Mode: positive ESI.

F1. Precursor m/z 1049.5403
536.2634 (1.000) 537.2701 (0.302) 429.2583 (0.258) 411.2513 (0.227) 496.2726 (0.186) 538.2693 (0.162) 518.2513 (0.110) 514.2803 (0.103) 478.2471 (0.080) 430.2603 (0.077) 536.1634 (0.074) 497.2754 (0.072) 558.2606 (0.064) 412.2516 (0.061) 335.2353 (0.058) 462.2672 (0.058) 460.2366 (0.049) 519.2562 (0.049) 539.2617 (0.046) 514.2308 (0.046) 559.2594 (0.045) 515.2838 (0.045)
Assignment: Composition C52H86N2NaO14S2+; not identified further. Some main peaks are unassigned, so the spectrum may be mixed. Retention time: 245 s.

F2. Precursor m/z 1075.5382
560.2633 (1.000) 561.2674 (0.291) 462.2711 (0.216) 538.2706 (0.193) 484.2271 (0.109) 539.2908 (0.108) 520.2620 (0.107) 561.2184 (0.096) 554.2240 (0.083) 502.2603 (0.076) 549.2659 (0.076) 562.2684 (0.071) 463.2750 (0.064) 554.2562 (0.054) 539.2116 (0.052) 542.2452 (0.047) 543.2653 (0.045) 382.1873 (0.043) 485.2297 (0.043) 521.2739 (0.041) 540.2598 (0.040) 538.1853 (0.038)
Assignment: Tentative composition C54H84NaO20+. This ion alone may not settle the call. Some main peaks are unassigned, so the spectrum may be mixed. Retention time: 234 s.

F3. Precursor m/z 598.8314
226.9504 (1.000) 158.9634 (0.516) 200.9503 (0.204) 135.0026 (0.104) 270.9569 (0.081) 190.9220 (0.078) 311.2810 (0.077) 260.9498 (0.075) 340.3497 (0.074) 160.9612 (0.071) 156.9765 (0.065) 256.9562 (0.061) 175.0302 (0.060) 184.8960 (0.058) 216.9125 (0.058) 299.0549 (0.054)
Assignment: Reads as inorganic or metal-containing ion. (p = 0.80). Retention time: 620 s.

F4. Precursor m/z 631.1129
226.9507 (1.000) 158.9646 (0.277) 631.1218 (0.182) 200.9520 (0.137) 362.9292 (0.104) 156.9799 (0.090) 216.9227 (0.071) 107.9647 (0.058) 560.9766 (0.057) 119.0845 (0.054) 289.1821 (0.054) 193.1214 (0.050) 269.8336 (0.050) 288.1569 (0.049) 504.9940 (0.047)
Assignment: Reads as inorganic or metal-containing ion. (p = 0.80). Retention time: 583 s.

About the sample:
Source given for the study: animalia
MS platform: maXis
Preparation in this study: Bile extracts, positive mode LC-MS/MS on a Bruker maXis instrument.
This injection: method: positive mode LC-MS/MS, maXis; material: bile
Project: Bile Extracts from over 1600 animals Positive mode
